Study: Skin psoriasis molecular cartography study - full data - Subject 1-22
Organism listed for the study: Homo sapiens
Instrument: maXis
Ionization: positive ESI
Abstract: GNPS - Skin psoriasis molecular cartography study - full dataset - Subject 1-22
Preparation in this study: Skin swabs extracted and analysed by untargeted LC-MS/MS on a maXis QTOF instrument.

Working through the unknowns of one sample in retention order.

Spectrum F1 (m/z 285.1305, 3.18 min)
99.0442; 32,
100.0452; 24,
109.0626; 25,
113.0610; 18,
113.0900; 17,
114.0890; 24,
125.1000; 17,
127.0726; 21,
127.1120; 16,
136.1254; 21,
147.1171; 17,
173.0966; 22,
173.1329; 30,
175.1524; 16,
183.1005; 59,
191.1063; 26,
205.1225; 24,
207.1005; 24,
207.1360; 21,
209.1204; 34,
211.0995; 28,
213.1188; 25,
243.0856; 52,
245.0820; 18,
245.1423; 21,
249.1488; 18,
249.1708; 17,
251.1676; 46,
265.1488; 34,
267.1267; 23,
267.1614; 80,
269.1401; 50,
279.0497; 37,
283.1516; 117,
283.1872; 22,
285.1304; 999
The ion is C12H22NaO6+. Another ion of the same compound would help confirm this.

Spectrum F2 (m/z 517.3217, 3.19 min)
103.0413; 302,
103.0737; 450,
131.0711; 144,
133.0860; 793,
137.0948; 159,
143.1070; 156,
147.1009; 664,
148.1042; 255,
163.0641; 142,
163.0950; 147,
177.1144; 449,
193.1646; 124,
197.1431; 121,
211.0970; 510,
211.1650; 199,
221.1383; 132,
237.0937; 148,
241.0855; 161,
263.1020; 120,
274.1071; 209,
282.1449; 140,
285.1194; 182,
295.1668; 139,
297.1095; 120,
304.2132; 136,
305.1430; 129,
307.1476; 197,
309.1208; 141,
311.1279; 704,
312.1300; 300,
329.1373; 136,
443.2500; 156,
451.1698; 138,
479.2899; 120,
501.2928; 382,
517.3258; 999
The ion is C23H49O12+. This scan alone may not settle the call.

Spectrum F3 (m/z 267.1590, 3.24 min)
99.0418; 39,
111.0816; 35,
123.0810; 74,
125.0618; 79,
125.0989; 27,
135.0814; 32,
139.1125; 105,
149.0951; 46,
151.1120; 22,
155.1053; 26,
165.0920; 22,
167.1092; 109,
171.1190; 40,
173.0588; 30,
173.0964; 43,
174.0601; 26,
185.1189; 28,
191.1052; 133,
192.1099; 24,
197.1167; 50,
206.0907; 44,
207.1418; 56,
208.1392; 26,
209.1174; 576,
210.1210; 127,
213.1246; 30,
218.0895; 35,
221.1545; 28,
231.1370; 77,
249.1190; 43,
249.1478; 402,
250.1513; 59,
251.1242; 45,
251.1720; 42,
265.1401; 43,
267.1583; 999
C15H23O4+; most likely C15H22O4 as [M+H]+. No structure assigned.
Assigned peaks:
  m/z 123.0810 C8H11O+
  m/z 135.0814 C9H11O+
  m/z 139.1125 C9H15O+
  m/z 149.0951 C10H13O+
  m/z 155.1053 C9H15O2+
  m/z 173.0964 C12H13O+ loss of C3H10O3
  m/z 191.1052 C12H15O2+ loss of C3H8O2
  m/z 197.1167 C11H17O3+ loss of C4H6O
  m/z 209.1174 C12H17O3+ loss of C3H6O
  m/z 221.1545 C14H21O2+ loss of CH2O2
  m/z 231.1370 C15H19O2+ loss of 2 H2O
  m/z 249.1478 C15H21O3+ loss of H2O
  m/z 267.1583 precursor

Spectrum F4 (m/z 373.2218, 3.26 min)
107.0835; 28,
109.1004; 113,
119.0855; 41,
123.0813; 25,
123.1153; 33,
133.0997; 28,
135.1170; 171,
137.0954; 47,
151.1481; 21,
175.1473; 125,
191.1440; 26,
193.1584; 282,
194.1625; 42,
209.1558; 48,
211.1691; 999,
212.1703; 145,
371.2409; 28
[M+H]+ of C19H32O7; a weak lead is CC1=C(CCC(C)OC2OC(CO)C(O)C(O)C2O)C(C)(C)CC(=O)C1 or something close to it. Likely class: Fatty Acyls.
Assigned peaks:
  m/z 109.1004 C8H13+
  m/z 119.0855 C9H11+
  m/z 135.1170 C10H15+
  m/z 137.0954 C9H13O+
  m/z 175.1473 C13H19+
  m/z 193.1584 C13H21O+
  m/z 211.1691 C13H23O2+
Candidates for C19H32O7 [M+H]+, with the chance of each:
  CC1=C(CCC(C)OC2OC(CO)C(O)C(O)C2O)C(C)(C)CC(=O)C1 (56%)
  something else (44%)

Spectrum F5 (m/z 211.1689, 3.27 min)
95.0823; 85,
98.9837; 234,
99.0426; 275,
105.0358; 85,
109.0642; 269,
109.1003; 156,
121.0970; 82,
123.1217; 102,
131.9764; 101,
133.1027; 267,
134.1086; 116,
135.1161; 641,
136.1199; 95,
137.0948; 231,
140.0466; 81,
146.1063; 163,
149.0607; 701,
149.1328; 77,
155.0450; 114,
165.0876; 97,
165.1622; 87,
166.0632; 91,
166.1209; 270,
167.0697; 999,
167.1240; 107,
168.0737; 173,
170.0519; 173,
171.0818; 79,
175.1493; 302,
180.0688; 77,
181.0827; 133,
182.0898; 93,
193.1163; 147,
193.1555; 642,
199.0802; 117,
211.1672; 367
The ion is C13H23O2+. May be an in-source fragment.

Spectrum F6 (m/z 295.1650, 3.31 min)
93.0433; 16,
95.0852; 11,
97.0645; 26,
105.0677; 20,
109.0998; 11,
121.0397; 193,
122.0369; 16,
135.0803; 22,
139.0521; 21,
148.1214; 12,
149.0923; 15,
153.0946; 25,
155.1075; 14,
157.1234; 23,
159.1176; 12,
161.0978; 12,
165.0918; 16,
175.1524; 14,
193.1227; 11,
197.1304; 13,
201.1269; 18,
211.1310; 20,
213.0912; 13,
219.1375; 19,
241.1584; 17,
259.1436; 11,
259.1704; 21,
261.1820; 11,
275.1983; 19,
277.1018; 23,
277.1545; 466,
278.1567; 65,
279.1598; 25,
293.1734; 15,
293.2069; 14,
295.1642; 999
C15H23N2O4+; most likely C15H22N2O4 as [M+H]+. No structure assigned. This scan alone may not settle the call.
Assigned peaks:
  m/z 97.0645 C6H9O+
  m/z 121.0397 C6H5N2O+
  m/z 135.0803 C9H11O+
  m/z 211.1310 C12H19O3+ loss of C3H4N2O
  m/z 219.1375 C14H19O2+ loss of CH4N2O2
  m/z 277.1545 C15H21N2O3+ loss of H2O
  m/z 295.1642 precursor

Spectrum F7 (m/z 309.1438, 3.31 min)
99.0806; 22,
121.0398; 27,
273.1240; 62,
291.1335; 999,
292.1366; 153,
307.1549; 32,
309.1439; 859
C15H21N2O5+; most likely C15H20N2O5 as [M+H]+. No structure assigned.
Assigned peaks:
  m/z 273.1240 C15H17N2O3+ loss of 2 H2O
  m/z 291.1335 C15H19N2O4+ loss of H2O
  m/z 309.1439 precursor

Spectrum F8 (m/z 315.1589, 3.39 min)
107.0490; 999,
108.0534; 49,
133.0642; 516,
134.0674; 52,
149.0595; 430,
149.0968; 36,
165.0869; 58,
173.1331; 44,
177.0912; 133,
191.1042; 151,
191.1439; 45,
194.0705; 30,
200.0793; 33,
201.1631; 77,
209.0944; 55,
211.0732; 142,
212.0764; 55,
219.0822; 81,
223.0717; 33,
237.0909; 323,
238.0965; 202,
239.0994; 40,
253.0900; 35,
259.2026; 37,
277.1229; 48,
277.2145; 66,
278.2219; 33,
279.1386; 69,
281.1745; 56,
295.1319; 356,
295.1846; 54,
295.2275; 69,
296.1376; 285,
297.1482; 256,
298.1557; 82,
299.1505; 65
[M+H]+ of C19H22O4; probably Platyphyllonol, O=C(CCc1ccc(O)cc1)CC(O)CCc1ccc(O)cc1 or a near isomer.
Assigned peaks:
  m/z 107.0490 C7H7O+
  m/z 133.0642 C9H9O+
  m/z 149.0595 C9H9O2+
  m/z 173.1331 C13H17+
  m/z 177.0912 C11H13O2+
  m/z 191.1439 C13H19O+
  m/z 201.1631 C15H21+
  m/z 209.0944 C15H13O+
  m/z 237.0909 C16H13O2+ loss of C3H10O2
  m/z 279.1386 C19H19O2+ loss of 2 H2O
  m/z 297.1482 C19H21O3+ loss of H2O
Candidates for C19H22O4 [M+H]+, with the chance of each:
  Platyphyllonol, O=C(CCc1ccc(O)cc1)CC(O)CCc1ccc(O)cc1 (37%)
  something else (63%)

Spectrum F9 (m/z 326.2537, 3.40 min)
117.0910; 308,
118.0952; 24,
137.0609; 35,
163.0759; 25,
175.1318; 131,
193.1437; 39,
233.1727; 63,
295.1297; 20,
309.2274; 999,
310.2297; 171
C15H36NO6+; most likely C15H32O6 as [M+NH4]+. No structure assigned. Likely class: Organooxygen compounds. This scan alone may not settle the call.
Assigned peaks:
  m/z 117.0910 C6H13O2+
  m/z 175.1318 C9H19O3+
  m/z 233.1727 C12H25O4+ loss of C3H11NO2
  m/z 309.2274 C15H33O6+ loss of NH3
Candidates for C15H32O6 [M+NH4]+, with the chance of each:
  OCCCOCCCOCCCOCCCOCCCO (31%)
  PPG (5), CC(O)COC(C)COC(C)COC(C)COC(C)CO (12%)
  CC(O)COCC(C)OC(C)COCC(C)OC(C)CO (4%)
  something else (53%)

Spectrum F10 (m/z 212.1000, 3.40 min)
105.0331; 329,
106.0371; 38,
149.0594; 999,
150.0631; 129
[M+H]+ of C11H14O4, probably 2-(2-Hydroxyethoxy)ethyl benzoate, O=C(OCCOCCO)c1ccccc1. Likely class: Benzene and substituted derivatives. The selected precursor is its M+1 isotope peak.

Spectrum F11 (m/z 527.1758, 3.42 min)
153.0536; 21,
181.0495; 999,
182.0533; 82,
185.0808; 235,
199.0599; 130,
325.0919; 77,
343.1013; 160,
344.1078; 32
[M+H]+ of C24H30O13; a weak lead is COc1cc(C(=O)OCC2OC(Oc3cc(OC)c(OC)c(OC)c3)C(O)C(O)C2O)cc(OC)c1O or something close to it. Likely class: Tannins.
Assigned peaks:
  m/z 181.0495 C9H9O4+
  m/z 185.0808 C9H13O4+
  m/z 199.0599 C9H11O5+
  m/z 325.0919 C15H17O8+
  m/z 343.1013 C15H19O9+
Candidates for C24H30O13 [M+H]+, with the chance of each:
  COc1cc(C(=O)OCC2OC(Oc3cc(OC)c(OC)c(OC)c3)C(O)C(O)C2O)cc(OC)c1O (12%)
  COc1cc(OC)c(OC2OC(COC(=O)c3cc(OC)c(O)c(OC)c3)C(O)C(O)C2O)c(OC)c1 (in silico) (4%)
  something else (84%)

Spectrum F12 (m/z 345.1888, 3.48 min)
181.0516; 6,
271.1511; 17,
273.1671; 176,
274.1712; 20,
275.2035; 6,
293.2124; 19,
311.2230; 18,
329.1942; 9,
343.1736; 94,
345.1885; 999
[M+Na]+ of C15H30O7; a weak lead is CCCCOCCOCCOCCOCCOCCC(=O)O or something close to it.
Assigned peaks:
  m/z 271.1511 C12H24NaO5+ loss of C3H6O2
  m/z 273.1671 C12H26NaO5+ loss of C3H4O2
  m/z 345.1885 precursor
Candidates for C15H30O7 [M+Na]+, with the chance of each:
  CCCCOCCOCCOCCOCCOCCC(=O)O (41%)
  something else (59%)

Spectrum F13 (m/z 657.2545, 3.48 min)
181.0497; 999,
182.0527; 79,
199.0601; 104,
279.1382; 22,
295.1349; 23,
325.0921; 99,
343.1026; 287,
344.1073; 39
Tentative composition C34H41O13+.
Assigned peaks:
  m/z 181.0497 C9H9O4+
  m/z 199.0601 C9H11O5+
  m/z 325.0921 C15H17O8+
  m/z 343.1026 C15H19O9+

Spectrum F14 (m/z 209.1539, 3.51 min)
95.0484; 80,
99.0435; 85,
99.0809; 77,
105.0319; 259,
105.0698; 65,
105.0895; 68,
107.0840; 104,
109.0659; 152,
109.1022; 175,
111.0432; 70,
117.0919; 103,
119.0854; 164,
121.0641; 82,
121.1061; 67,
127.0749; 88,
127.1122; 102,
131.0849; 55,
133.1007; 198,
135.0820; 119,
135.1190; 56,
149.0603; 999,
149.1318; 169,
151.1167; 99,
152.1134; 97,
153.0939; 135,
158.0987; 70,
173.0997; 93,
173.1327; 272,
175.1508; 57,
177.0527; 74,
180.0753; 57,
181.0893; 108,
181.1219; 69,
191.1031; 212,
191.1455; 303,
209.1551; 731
The ion is C13H21O2+.

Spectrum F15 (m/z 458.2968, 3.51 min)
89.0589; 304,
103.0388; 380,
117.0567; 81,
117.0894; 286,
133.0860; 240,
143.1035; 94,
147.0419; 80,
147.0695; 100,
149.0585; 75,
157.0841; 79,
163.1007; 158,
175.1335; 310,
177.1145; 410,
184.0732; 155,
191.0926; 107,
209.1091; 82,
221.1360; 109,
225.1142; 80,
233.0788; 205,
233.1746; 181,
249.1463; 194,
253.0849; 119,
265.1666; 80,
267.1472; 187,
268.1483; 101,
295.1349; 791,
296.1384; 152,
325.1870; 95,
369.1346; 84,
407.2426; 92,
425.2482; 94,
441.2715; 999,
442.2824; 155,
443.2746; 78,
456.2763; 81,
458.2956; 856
Tentative composition C20H44NO10+. The call may need more than this one scan.
Assigned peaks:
  m/z 89.0589 C4H9O2+
  m/z 103.0388 C4H7O3+
  m/z 133.0860 C6H13O3+
  m/z 149.0585 C9H9O2+
  m/z 175.1335 C9H19O3+
  m/z 177.1145 C11H15NO+•
  m/z 184.0732 C9H12O4+•
  m/z 191.0926 C8H15O5+
  m/z 233.0788 C13H13O4+
  m/z 233.1746 C12H25O4+
  m/z 249.1463 C15H21O3+
  m/z 325.1870 C14H29O8+
  m/z 441.2715 C20H41O10+ loss of NH3
  m/z 458.2956 precursor
